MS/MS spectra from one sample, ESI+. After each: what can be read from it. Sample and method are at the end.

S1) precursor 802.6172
137.0579 (21), 165.0909 (17, C10H13O2+), 203.1064 (20, C13H15O2+), 229.1210 (25, C15H17O2+), 231.1705 (20), 249.1854 (21, C16H25O2+), 277.1796 (100, C17H25O3+), 279.1949 (59, C17H27O3+), 295.1935 (22, C20H25NO+•), 369.2397 (18), 397.2416 (27, C28H31NO+•), 399.2543 (25, C25H35O4+), 415.2506 (30, C28H33NO2+•), 425.3404 (38, C29H45O2+), 426.3409 (17), 443.2465 (20), 685.5170 (15, C46H69O4+ (loss of C2H15NO4)), 703.5336 (55), 704.5346 (22), 721.5443 (98, C42H75NO8+•), 722.5378 (42, C45H72NO6+ (loss of C3H12O2)), 723.5474 (22)
ID: Best ion formula, uncertain: C48H84NO8+. (p = 0.56). RT = 8.9 min

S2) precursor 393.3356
109.0289 (24, C6H5O2+), 113.0578 (3), 115.0403 (6), 127.0394 (100, C6H7O3+), 128.0414 (5), 141.0535 (11), 155.0694 (3), 169.0860 (10, C9H13O3+), 183.1007 (20, C10H15O3+), 197.1157 (17), 198.1173 (3), 211.1332 (14, C12H19O3+ (loss of C13H26)), 225.1476 (4, C13H21O3+ (loss of C12H24)), 239.1608 (8), 240.1681 (3), 253.1824 (4), 267.1954 (4, C16H27O3+ (loss of C9H18)), 281.2095 (6, C17H29O3+ (loss of C8H16)), 309.2402 (4), 393.3341 (4, C25H45O3+ precursor)
ID: Best ion formula, uncertain: C25H45O3+. This scan alone may not settle the call. (p = 0.80). RT = 8.8 min.
Ranked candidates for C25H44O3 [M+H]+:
  9% CCC1C(O)C2C3CCC(C(C)CCO)C3(C)CCC2C2(C)CCC(O)CC12
  4% 3-(8-butylpentadecan-8-yloxy)benzene-1,2-diol, CCCCCCCC(CCCC)(CCCCCCC)Oc1cccc(O)c1O
  4% 3-(6-pentyltetradecan-6-yloxy)benzene-1,2-diol, CCCCCCCCC(CCCCC)(CCCCC)Oc1cccc(O)c1O
  3% 3-(7-hexyltridecan-7-yloxy)benzene-1,2-diol, CCCCCCC(CCCCCC)(CCCCCC)Oc1cccc(O)c1O
  80% something else

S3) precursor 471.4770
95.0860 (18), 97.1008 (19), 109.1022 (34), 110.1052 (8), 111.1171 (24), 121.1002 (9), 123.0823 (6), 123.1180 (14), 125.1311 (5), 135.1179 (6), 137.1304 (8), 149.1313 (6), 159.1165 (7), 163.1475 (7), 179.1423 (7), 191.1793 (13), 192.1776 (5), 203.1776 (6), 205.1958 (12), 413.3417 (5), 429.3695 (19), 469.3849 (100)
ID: Small ions: 163.1475 C12H19+, 159.1165 C12H15+, 111.1171 C8H15+, 97.1008 C7H13+, 95.0860 C7H11+. Formula: undetermined. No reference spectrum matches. RT = 8.6 min

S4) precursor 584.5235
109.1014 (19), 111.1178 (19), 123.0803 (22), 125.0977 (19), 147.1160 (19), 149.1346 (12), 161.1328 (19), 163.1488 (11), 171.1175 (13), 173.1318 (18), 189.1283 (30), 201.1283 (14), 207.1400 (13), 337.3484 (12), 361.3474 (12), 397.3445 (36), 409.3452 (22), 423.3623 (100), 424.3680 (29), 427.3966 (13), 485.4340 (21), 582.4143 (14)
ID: Best ion formula, uncertain: C35H70NO5+. Some main peaks are unassigned, so the spectrum may be mixed. RT = 8.9 min

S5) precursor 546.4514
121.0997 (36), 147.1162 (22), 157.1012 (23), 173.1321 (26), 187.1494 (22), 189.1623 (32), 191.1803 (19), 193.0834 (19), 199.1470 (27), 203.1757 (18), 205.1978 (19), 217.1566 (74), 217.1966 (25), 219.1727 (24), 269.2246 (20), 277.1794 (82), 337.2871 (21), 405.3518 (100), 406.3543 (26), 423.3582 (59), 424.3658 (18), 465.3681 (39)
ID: Ion C34H60NO4+, likely [M+NH4]+ of C34H56O4; structure open. RT = 8.7 min

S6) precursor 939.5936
135.1171 (3, C10H15+), 149.0934 (2, C8H14NaO+), 165.0925 (2), 219.1760 (3), 251.1642 (2, C15H23O3+), 415.1746 (9, C23H27O7+), 416.1782 (4), 471.2406 (8), 472.2366 (5), 473.2473 (3, C34H33O2+), 527.2981 (8), 528.3045 (11, C29H45NaO7+•), 529.3138 (3), 530.3042 (2), 582.2465 (3, C32H38O10+•), 583.2376 (3), 593.2769 (3, C34H41O9+), 676.3521 (4), 694.3557 (2), 919.5551 (2), 936.5549 (4), 939.5953 (100, C56H84NaO10+ precursor)
ID: Best ion formula, uncertain: C56H84NaO10+. (p = 0.57). RT = 8.7 min

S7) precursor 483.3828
95.0860 (3, C7H11+), 107.0854 (3, C8H11+), 109.1012 (4, C8H13+), 121.1011 (4), 133.1010 (3), 135.1167 (8, C10H15+), 137.1320 (4, C10H17+), 147.1164 (3, C11H15+), 149.0960 (10, C10H13O+), 149.1323 (4, C11H17+), 161.1324 (4, C12H17+), 175.1477 (5, C13H19+), 177.1634 (8, C13H21+), 189.1633 (9, C14H21+), 191.1788 (8, C14H23+), 215.1793 (6, C16H23+), 233.1895 (12, C16H25O+), 277.1797 (8, C17H25O3+), 287.2365 (18, C20H31O+ (loss of C12H20O2)), 288.2393 (4), 423.3611 (7, C30H47O+ (loss of C2H4O2)), 483.3825 (100, C32H51O3+ precursor)
ID: [M+H]+ of C32H50O3; a weak lead is CC(=O)OC1CCC2(C)C(CCC3(C)C2C(=O)C=C2C4C(C)C(C)CCC4(C)CCC23C)C1(C)C or something close to it. Likely class: Prenol lipids. (p = 0.51). RT = 8.8 min.
Ranked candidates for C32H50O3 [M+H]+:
  17% CC(=O)OC1CCC2(C)C(CCC3(C)C2C(=O)C=C2C4C(C)C(C)CCC4(C)CCC23C)C1(C)C
  9% CC(=O)OC1CCC2(C)C(CCC3(C)C2C(=O)C=C2C4CC(C)(C)CCC4(C)CCC23C)C1(C)C
  4% CC(=O)OC1CCC2(C)C3=CC(=O)C4C5CC(C)(C)CCC5(C)CCC4(C)C3(C)CCC2C1(C)C
  4% CC(=O)OC1CCC2(C)C(CCC3(C)C2C(=O)C=C2C4C(C(C)C)CCC4(C)CCC23C)C1(C)C
  66% something else

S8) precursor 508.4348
125.0590 (15, C7H9O2+), 127.0755 (26, C7H11O2+), 137.0608 (8), 139.0751 (100, C8H11O2+), 140.0800 (8), 149.1310 (8), 163.0760 (9, C10H11O2+), 167.0718 (11), 173.0968 (9, C12H13O+), 177.0912 (27, C11H13O2+), 221.1501 (8), 249.1481 (7, C15H21O3+), 319.2975 (24), 347.3306 (27, C24H43O+ (loss of C7H15NO3)), 348.3302 (12), 373.3130 (8), 399.3618 (10, C28H47O+ (loss of C3H11NO3)), 417.3700 (36), 445.3671 (58, C29H49O3+ (loss of C2H9NO)), 446.3732 (11), 463.3770 (47, C29H51O4+ (loss of C2H7N)), 464.3830 (12)
ID: Best ion formula, uncertain: C31H58NO4+. This scan alone may not settle the call. (p = 0.80). RT = 8.6 min

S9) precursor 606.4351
121.1018 (3), 175.1098 (4), 175.1471 (4), 189.1635 (7, C14H21+), 191.1797 (6, C14H23+), 192.0636 (8), 201.1645 (4), 203.1783 (7, C15H23+), 217.1218 (9, C14H17O2+), 235.1360 (4), 276.1590 (41, C16H22NO3+), 277.1625 (8), 280.1521 (5), 304.1537 (27, C17H22NO4+), 305.1560 (5), 322.1644 (100, C17H24NO5+), 323.1698 (23), 388.2853 (5, C24H38NO3+), 434.2916 (24, C25H40NO5+ (loss of C10H20O2)), 435.2923 (7), 546.4102 (6), 606.4440 (4)
ID: Best ion formula, uncertain: C35H60NO7+. This scan alone may not settle the call. (p = 0.80). RT = 8.6 min

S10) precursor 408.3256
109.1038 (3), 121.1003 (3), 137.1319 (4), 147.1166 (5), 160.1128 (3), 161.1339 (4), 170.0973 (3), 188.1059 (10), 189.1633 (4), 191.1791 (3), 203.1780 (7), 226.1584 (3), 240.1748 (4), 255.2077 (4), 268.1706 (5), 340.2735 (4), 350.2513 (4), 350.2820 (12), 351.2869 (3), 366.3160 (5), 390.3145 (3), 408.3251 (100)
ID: Best ion formula, uncertain: C28H42NO+. RT = 8.9 min

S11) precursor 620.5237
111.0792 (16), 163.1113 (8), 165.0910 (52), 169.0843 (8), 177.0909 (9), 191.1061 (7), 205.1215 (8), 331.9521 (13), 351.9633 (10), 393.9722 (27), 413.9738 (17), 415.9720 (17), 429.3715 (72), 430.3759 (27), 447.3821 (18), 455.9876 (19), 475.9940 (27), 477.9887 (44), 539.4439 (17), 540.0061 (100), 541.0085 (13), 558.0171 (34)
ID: Ion C38H70NO5+, likely [M+NH4]+ of C38H66O5; structure open. Some main peaks are unassigned, so the spectrum may be mixed. RT = 8.9 min

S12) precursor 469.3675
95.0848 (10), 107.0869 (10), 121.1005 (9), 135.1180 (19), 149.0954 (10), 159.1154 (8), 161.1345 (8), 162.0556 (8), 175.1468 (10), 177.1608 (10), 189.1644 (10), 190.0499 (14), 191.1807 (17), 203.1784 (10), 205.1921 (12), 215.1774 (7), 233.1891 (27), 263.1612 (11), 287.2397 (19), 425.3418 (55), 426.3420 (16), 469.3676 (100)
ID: Composition C31H49O3+; not identified further. This scan alone may not settle the call. RT = 8.7 min

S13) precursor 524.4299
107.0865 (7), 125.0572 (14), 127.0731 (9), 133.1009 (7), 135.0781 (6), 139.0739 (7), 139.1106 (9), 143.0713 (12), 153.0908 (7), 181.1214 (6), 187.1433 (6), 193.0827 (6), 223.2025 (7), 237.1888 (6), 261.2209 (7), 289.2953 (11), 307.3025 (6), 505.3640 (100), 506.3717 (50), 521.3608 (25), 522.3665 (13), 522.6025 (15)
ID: Formula: undetermined. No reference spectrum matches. RT = 8.6 min

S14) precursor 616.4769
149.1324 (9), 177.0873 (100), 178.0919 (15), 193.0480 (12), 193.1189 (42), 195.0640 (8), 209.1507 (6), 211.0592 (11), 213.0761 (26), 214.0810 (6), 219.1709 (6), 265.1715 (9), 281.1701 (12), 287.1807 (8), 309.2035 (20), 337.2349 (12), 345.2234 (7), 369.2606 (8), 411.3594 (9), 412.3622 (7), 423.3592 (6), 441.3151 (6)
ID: Likely siloxane background ion. This scan alone may not settle the call. (p = 0.93). RT = 8.7 min

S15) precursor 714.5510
121.1010 (5), 123.1166 (7, C9H15+), 133.0999 (6), 147.1152 (6), 149.1316 (7, C11H17+), 161.1320 (14, C12H17+), 165.0530 (7), 187.1494 (6), 189.1625 (5), 199.1496 (5), 203.1789 (7, C15H23+), 250.2541 (9), 256.1756 (5), 262.2524 (100, C18H32N+), 263.2502 (13), 272.2570 (7, C16H34NO2+), 280.2679 (13), 467.3159 (6), 504.4706 (6), 516.4798 (5, C34H62NO2+ (loss of C6H14O7)), 575.5062 (6), 610.4614 (6)
ID: Likely the lipid HexCer 34:2;O3 (C40H75NO9, [M+H]+). (p = 0.75). RT = 8.6 min

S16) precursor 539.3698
111.1192 (10), 143.0896 (6), 144.0675 (9), 179.0715 (7), 198.0770 (17), 210.0816 (7), 211.0615 (7), 214.0474 (6), 226.0707 (6), 227.1276 (8, C12H19O4+), 235.2398 (7), 256.2614 (9), 258.0961 (6), 282.2857 (11), 283.2522 (6), 335.1902 (7), 437.3525 (16), 521.3618 (89, C32H50NaO4+ (loss of H2O)), 522.3661 (37), 523.3751 (12), 537.4133 (8), 539.3703 (100, C32H52NaO5+ precursor)
ID: Best ion formula, uncertain: C32H52NaO5+. This scan alone may not settle the call. (p = 0.79). RT = 8.7 min

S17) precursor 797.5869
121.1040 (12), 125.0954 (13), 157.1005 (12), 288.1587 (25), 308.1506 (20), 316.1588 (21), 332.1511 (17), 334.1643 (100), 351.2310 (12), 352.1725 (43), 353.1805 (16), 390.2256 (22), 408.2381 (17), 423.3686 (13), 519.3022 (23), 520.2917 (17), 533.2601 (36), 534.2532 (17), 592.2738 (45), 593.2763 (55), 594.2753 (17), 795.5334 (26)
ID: Small ions: 157.1005 C12H13+. Formula: undetermined. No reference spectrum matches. RT = 8.8 min

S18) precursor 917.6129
219.1741 (7, C15H23O+), 259.1701 (6, C17H23O2+), 415.1743 (100, C23H27O7+), 416.1774 (25), 471.2370 (83, C27H35O7+), 472.2403 (24), 527.3005 (90, C31H43O7+), 528.3029 (27), 529.3063 (6), 563.2277 (21, C32H35O9+), 564.2338 (7), 581.2383 (24, C32H37O10+), 582.2420 (8), 583.3644 (9, C35H51O7+), 619.2873 (15, C36H43O9+), 620.2910 (6), 637.2998 (12, C36H45O10+), 675.3514 (14, C40H51O9+), 676.3572 (7), 693.3656 (5, C40H53O10+), 731.4162 (13, C44H59O9+ (loss of C12H26O)), 732.4186 (7)
ID: Tentatively CC(C)(C)c1cc(CCC(=O)OCC(CO)(COC(=O)CCc2cc(C(C)(C)C)c(O)c(C(C)(C)C)c2)COC(=O)CCc2cc(C(C)(C)C)c(O)c(C(C)(C)C)c2)cc(C(C)(C)C)c1O (C56H84O10, [M+H]+). This scan alone may not settle the call. (p = 0.60). RT = 8.7 min.
Ranked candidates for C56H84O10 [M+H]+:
  60% CC(C)(C)c1cc(CCC(=O)OCC(CO)(COC(=O)CCc2cc(C(C)(C)C)c(O)c(C(C)(C)C)c2)COC(=O)CCc2cc(C(C)(C)C)c(O)c(C(C)(C)C)c2)cc(C(C)(C)C)c1O
  40% something else

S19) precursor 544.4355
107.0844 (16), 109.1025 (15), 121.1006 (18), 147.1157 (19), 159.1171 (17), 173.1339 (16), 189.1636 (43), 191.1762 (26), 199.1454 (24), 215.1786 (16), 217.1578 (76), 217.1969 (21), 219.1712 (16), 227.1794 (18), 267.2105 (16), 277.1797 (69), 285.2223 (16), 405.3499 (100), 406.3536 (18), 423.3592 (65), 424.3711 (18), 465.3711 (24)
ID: Best ion formula, uncertain: C34H58NO4+. This scan alone may not settle the call. RT = 8.7 min

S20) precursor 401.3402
95.0864 (19, C7H11+), 107.0850 (16, C8H11+), 109.0973 (15), 119.0851 (15, C9H11+), 121.1015 (27), 123.1192 (13), 135.1165 (100, C10H15+), 136.1207 (19), 147.1146 (19), 149.1340 (24), 159.1164 (12, C12H15+), 163.1485 (23, C12H19+), 177.1634 (35, C13H21+), 192.1869 (16), 205.1922 (35), 219.2103 (13, C16H27+ (loss of C11H18O2)), 231.2115 (13, C17H27+ (loss of C10H18O2)), 259.2080 (14), 275.2743 (90, C20H35+ (loss of C7H10O2)), 383.3303 (26, C27H43O+ (loss of H2O)), 384.3314 (16), 401.3451 (25, C27H45O2+ precursor)
ID: Ion C27H45O2+, likely [M+H]+ of C27H44O2; structure open. (p = 0.76). RT = 8.6 min

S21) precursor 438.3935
107.0859 (12, C8H11+), 110.1044 (14), 123.1172 (23, C9H15+), 127.0384 (100, C6H7O3+), 135.0794 (14, C9H11O+), 147.1167 (16, C11H15+), 149.0603 (66, C9H9O2+), 149.1324 (14, C11H17+), 150.0604 (16), 173.0956 (19, C12H13O+), 175.1166 (19), 191.1063 (83, C12H15O2+), 191.1755 (16), 201.1268 (16, C14H17O+), 203.1802 (18, C15H23+), 205.1919 (23), 211.1302 (14), 215.1421 (23, C15H19O+), 253.1820 (19), 273.2569 (13), 295.2285 (21), 393.3367 (13, C25H45O3+ (loss of C2H7N))
ID: Best ion formula, uncertain: C27H52NO3+. This scan alone may not settle the call. (p = 0.81). RT = 8.8 min

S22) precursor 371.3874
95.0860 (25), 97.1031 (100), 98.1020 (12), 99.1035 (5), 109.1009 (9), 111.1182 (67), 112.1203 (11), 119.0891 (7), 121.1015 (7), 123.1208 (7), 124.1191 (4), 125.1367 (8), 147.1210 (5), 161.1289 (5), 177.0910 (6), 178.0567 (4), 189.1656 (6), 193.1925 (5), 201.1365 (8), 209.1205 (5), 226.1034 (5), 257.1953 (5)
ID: Small ions: 109.1009 C8H13+, 95.0860 C7H11+. Formula: undetermined. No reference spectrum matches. RT = 8.6 min

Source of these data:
Sample origin: Atta texana
Mass spectrometer: maXis
Study design: A laboratory Atta texana fungus garden fed maple leaves was deconstructed into maple leaves, four fungus garden layers (A to D, top to bottom) and three trash locations (top, middle, bottom). Extracts were profiled by LC-MS/MS to map how molecules change as plant material passes through the garden.
Setting: fungus garden layer C
Extract: dichloromethane-methanol (2:1)
Method: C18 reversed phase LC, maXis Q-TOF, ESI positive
Material: fungus garden
Study: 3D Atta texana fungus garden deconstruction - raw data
